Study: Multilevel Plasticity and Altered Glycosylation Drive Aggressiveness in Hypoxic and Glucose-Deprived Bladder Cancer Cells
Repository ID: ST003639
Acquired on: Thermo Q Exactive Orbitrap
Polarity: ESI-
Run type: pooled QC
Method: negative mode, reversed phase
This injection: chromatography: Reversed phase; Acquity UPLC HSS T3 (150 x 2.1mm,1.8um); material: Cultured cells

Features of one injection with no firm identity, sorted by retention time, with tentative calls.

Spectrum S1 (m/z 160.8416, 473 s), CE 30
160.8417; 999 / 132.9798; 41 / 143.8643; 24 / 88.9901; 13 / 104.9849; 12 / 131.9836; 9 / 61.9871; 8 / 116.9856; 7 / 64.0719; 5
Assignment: Reads as inorganic or metal-containing ion. Confidence 0.80.

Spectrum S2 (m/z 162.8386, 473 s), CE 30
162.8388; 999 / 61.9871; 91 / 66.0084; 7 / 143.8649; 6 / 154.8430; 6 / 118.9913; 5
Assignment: Reads as inorganic or metal-containing ion. Confidence 0.80.

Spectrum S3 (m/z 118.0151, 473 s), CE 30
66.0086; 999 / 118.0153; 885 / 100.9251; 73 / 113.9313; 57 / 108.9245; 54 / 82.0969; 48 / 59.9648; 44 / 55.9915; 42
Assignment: The ion is C3H4NO4-. A better scan would help confirm this.

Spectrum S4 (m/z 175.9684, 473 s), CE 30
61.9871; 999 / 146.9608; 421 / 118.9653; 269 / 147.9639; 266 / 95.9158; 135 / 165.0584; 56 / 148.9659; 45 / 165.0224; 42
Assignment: Reads as inorganic or metal-containing ion. Confidence 0.80.

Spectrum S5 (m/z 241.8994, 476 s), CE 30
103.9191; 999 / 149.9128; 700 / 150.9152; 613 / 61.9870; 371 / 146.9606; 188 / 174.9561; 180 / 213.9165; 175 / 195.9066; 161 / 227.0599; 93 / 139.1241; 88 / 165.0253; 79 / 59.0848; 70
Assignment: Reads as inorganic or metal-containing ion. Confidence 0.80.

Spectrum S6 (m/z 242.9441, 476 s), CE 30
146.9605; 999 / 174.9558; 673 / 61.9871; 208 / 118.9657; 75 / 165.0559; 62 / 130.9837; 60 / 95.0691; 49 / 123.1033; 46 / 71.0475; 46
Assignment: Reads as inorganic or metal-containing ion. Confidence 0.80.

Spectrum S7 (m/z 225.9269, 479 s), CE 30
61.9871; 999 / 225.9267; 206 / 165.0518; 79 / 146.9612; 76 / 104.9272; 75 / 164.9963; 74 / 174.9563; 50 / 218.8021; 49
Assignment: Reads as inorganic or metal-containing ion. A better scan would help confirm this. Confidence 0.78.

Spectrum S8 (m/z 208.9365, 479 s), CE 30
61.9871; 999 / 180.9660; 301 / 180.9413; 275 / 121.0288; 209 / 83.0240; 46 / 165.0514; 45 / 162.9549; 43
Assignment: Reads as inorganic or metal-containing ion. Confidence 0.80.

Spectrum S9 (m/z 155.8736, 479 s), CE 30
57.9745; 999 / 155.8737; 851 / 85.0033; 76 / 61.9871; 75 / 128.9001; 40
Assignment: Reads as inorganic or metal-containing ion. Confidence 0.80.

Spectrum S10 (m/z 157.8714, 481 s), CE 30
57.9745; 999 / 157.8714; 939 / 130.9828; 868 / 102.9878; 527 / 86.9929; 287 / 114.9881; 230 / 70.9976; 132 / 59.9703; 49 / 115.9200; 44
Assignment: Reads as inorganic or metal-containing ion. Confidence 0.80.

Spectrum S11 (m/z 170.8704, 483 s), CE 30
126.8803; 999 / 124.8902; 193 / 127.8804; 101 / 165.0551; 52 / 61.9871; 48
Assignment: Reads as inorganic or metal-containing ion. Confidence 0.80. The spectrum may be mixed.

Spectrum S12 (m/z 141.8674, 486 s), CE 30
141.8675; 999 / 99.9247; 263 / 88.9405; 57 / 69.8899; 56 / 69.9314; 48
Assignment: Reads as inorganic or metal-containing ion. Confidence 0.65.

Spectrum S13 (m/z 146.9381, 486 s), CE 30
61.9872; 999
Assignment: Reads as inorganic or metal-containing ion. A better scan would help confirm this. Confidence 0.74. The spectrum may be mixed.

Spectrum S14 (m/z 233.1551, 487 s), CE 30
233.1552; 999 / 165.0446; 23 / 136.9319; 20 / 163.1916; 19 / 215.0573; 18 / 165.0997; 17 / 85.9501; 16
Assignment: Ion formula probably C15H21O2-. A better scan would help confirm this.

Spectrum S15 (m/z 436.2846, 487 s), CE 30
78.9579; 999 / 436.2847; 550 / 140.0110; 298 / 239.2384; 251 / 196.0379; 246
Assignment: The ion is C21H43NO6P-. A better scan would help confirm this.

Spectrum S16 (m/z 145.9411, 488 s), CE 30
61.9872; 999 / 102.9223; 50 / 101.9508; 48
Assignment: Reads as inorganic or metal-containing ion. Confidence 0.80. The spectrum may be mixed.

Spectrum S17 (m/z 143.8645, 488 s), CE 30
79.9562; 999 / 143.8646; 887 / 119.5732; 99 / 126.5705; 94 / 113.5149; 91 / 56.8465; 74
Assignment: Reads as inorganic or metal-containing ion. A better scan would help confirm this. Confidence 0.78.

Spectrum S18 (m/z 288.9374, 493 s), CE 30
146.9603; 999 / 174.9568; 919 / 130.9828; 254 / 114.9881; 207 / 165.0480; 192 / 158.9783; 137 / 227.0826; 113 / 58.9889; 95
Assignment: Reads as inorganic or metal-containing ion. Confidence 0.80.

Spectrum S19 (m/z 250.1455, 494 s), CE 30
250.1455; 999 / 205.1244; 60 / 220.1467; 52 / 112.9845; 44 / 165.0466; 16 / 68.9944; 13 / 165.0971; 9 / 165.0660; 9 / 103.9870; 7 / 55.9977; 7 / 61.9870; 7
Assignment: Ion formula probably C14H20NO3-.
